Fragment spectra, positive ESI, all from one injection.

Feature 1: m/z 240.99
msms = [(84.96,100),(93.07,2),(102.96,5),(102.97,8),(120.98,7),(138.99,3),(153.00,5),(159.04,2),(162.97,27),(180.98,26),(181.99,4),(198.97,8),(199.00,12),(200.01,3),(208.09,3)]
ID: Likely inorganic or metal-containing ion. tR 3.3 min.

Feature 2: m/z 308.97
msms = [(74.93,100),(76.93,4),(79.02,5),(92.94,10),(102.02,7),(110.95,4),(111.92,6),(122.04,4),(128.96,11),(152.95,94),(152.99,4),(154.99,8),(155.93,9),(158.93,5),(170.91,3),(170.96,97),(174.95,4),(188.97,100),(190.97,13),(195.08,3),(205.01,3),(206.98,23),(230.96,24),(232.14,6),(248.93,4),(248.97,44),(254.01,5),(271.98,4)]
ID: Likely inorganic or metal-containing ion. tR 3.3 min.

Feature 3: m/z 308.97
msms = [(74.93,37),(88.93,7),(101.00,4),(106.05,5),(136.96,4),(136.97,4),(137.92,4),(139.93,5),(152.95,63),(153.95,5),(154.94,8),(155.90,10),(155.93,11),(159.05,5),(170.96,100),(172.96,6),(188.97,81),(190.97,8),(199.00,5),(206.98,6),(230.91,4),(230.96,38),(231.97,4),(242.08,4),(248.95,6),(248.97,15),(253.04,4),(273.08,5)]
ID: Likely inorganic or metal-containing ion. tR 3.4 min.

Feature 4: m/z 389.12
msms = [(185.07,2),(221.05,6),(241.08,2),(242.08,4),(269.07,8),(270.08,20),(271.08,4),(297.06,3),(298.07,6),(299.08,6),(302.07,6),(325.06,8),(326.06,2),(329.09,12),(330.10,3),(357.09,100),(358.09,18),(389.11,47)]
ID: Tentative composition C22H17N2O5+. tR 3.4 min.

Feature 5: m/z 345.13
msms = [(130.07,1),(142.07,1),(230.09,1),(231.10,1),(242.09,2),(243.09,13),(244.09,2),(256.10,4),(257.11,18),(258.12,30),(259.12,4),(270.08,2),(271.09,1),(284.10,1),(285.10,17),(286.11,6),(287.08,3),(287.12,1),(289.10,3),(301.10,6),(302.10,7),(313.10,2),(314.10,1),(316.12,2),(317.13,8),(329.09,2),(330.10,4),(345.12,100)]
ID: Likely metal adduct ion. tR 3.4 min.

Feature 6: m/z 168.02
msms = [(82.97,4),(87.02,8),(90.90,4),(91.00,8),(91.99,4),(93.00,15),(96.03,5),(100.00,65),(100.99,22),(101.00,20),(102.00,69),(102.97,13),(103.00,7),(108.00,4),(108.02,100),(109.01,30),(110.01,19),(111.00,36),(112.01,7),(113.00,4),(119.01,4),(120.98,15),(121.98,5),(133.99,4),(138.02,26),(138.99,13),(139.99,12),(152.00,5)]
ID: Likely magnesium adduct ion: MgC5H8N2OS+. tR 3.6 min.

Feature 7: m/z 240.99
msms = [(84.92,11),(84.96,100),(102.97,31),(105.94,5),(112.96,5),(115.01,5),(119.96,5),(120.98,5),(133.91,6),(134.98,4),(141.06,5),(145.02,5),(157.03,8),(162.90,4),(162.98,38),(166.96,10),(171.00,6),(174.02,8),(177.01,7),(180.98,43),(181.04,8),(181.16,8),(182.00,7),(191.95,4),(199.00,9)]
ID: Likely inorganic or metal-containing ion. tR 3.6 min.

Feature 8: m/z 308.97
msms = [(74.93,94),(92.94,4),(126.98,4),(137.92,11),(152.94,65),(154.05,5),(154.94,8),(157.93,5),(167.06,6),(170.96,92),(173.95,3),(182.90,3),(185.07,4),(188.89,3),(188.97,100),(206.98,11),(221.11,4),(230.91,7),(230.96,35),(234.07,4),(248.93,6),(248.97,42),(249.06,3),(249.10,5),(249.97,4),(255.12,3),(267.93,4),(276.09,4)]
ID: Likely inorganic or metal-containing ion. tR 3.6 min.

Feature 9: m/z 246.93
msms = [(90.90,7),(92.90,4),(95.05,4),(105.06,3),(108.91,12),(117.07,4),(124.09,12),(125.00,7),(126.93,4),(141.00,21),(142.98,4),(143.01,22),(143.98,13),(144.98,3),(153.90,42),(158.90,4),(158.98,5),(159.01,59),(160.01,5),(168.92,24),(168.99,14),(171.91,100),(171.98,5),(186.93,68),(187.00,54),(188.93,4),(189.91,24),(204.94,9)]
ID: Likely inorganic or metal-containing ion. A better scan would help confirm this. tR 3.6 min.

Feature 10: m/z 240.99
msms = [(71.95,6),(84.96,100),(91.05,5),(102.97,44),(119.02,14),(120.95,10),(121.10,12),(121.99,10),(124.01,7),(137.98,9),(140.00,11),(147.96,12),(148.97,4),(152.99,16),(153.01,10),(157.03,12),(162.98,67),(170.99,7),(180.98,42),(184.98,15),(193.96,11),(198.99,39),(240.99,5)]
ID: Likely inorganic or metal-containing ion. tR 3.6 min.

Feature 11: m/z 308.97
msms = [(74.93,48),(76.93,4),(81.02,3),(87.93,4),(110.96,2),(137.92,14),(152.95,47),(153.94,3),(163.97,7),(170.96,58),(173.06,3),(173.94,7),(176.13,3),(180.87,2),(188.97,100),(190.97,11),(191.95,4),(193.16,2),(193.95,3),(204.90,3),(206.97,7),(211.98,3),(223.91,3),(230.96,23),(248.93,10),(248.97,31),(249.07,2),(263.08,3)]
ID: Likely inorganic or metal-containing ion. tR 3.6 min.

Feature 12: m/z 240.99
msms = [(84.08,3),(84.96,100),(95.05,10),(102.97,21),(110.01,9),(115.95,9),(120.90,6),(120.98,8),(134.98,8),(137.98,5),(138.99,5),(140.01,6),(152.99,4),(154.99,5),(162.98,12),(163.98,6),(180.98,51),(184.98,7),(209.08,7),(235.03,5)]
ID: Likely inorganic or metal-containing ion. A better scan would help confirm this. tR 3.6 min.

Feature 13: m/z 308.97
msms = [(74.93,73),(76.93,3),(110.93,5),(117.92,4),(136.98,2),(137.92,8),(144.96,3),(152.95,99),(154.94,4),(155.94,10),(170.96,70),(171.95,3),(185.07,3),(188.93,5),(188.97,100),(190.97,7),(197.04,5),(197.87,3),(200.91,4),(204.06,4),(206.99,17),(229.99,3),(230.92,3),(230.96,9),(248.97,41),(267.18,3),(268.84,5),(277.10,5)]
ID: Likely inorganic or metal-containing ion. tR 3.6 min.

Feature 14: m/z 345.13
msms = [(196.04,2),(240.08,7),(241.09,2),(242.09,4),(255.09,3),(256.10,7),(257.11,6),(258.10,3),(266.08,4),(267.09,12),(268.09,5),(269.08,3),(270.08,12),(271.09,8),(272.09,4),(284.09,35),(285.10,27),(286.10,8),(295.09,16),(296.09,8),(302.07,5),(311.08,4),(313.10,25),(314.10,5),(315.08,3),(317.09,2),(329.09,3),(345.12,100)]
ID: Likely metal adduct ion. tR 3.7 min.

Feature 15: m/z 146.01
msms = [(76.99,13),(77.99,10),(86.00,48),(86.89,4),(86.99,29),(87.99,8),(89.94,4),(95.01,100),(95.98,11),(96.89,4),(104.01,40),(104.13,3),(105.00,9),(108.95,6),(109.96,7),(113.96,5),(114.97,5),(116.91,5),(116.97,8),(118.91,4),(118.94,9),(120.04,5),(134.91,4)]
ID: Likely inorganic or metal-containing ion. A better scan would help confirm this. tR 3.8 min.

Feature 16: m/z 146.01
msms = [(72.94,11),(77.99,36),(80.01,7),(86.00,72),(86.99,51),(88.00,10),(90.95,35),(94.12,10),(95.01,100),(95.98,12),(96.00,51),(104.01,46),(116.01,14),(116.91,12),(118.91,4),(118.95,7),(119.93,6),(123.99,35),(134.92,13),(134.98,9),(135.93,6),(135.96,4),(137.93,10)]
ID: Likely inorganic or metal-containing ion. A better scan would help confirm this. tR 3.8 min.

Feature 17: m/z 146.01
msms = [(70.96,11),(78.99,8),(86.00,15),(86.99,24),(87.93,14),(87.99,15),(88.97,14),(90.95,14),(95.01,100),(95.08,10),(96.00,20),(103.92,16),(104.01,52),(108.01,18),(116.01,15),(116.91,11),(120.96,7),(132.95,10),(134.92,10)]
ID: Likely inorganic or metal-containing ion. A better scan would help confirm this. tR 4.0 min.

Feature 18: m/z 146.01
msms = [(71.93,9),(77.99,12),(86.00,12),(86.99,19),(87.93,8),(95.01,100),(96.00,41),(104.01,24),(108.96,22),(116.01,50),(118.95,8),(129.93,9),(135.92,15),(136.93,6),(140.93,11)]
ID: Likely inorganic or metal-containing ion. A better scan would help confirm this. tR 4.0 min.

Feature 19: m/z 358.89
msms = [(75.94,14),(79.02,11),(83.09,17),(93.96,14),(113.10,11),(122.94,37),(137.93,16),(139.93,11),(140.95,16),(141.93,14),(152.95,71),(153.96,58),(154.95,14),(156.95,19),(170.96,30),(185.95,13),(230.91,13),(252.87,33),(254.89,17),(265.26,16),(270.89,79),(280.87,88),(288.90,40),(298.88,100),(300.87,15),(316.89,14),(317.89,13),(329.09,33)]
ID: Likely inorganic or metal-containing ion. A better scan would help confirm this. tR 4.7 min.

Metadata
MS platform: Maxis II HD Bruker q-TOF
Run type: standard
Project: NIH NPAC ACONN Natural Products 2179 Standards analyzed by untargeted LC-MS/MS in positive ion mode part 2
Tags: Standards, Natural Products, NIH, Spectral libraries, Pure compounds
